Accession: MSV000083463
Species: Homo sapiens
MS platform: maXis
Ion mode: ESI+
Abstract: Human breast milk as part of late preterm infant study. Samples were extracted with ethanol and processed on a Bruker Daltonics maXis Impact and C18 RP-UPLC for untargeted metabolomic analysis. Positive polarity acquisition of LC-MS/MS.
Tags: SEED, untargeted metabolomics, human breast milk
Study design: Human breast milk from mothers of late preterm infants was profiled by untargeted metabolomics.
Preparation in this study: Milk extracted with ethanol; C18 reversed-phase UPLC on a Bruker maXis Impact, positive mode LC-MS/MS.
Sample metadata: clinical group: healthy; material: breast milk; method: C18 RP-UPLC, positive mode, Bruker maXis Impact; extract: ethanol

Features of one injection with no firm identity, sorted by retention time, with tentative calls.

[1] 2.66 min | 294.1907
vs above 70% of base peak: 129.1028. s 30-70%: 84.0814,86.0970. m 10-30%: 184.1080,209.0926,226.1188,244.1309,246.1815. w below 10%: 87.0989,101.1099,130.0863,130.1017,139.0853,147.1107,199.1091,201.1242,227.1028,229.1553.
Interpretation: By mass alone: 86.0970 C5H12N+, 84.0814 C5H10N+.

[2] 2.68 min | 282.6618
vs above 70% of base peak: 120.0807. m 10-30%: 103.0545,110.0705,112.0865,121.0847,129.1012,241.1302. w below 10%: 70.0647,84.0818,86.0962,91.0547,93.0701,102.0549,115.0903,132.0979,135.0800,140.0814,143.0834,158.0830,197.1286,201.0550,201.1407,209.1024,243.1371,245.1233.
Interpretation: By mass alone: 70.0647 C4H8N+.

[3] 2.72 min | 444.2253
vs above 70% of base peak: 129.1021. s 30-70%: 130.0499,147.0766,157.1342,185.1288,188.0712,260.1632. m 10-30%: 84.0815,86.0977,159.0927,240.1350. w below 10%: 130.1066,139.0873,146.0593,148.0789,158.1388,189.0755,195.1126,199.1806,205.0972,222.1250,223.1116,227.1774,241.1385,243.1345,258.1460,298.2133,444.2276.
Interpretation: By mass alone: 157.1342 C8H17N2O+, 147.0766 C5H11N2O3+, 139.0873 C7H11N2O+, 130.0499 C5H8NO3+, 84.0815 C5H10N+. Formula candidates: C22H30N5O5+ 0.22.

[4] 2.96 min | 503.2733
vs above 70% of base peak: 243.1351 [C11H19N2O4+]. s 30-70%: 86.0968 [C5H12N+],215.1398 [C10H19N2O3+]. m 10-30%: 102.0556 [C4H8NO2+],129.1043,132.1026 [C6H14NO2+],197.1295 [C10H17N2O2+],200.1413,231.0985 [C9H15N2O5+],244.1360,259.0944 [C10H15N2O6+],372.1778 [C16H26N3O7+]. w below 10%: 120.0798,141.1051,155.1185 [C8H15N2O+],178.1228,183.1117,195.0755,198.1309,201.1294,213.0870 [C9H13N2O4+],214.1454,216.1407,228.1372,241.0812 [C10H13N2O5+],261.1446 [C11H21N2O5+],354.1714 [C21H24NO4+],373.1866.
Interpretation: Tentatively CC(C)CC(N)C(=O)NC(CCC(=O)O)C(=O)NC(CCC(=O)O)C(=O)NC(CC(C)C)C(=O)O or a related isomer (C22H38N4O9, [M+H]+). Class: Polypeptides. Confidence 0.52.
Chance of each structure for C22H38N4O9 [M+H]+: CC(C)CC(N)C(=O)NC(CCC(=O)O)C(=O)NC(CCC(=O)O)C(=O)NC(CC(C)C)C(=O)O (0.34); none of these (0.66)

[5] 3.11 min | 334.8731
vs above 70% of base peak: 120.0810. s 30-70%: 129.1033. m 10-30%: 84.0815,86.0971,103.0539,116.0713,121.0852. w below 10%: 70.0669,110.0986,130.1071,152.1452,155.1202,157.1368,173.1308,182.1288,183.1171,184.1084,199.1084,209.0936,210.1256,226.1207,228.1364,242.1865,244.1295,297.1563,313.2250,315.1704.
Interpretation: By mass alone: 120.0810 C8H10N+, 116.0713 C5H10NO2+, 103.0539 C8H7+, 86.0971 C5H12N+, 84.0815 C5H10N+.

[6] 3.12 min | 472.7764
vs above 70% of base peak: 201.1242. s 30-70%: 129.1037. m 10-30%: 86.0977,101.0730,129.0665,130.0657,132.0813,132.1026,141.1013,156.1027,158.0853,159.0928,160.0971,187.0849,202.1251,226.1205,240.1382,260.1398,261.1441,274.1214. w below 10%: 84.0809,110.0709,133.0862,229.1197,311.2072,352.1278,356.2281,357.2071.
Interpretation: By mass alone: 156.1027 C8H14NO2+, 133.0862 C6H13O3+, 132.1026 C6H14NO2+, 132.0813 C9H10N+, 130.0657 C9H8N+, 110.0709 C5H8N3+, 84.0809 C5H10N+.

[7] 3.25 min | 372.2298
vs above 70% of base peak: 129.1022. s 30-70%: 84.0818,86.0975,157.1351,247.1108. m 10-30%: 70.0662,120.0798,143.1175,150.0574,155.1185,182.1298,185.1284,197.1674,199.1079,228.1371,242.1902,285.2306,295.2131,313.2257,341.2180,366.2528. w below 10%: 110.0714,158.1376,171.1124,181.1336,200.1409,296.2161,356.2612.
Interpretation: By mass alone: 155.1185 C8H15N2O+, 110.0714 C5H8N3+, 86.0975 C5H12N+, 84.0818 C5H10N+.

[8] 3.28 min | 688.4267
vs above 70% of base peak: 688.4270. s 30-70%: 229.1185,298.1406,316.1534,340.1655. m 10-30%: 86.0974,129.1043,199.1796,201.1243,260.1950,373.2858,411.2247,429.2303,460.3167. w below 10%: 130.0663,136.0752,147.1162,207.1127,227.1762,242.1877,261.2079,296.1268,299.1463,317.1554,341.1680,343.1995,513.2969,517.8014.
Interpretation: By mass alone: 86.0974 C5H12N+.
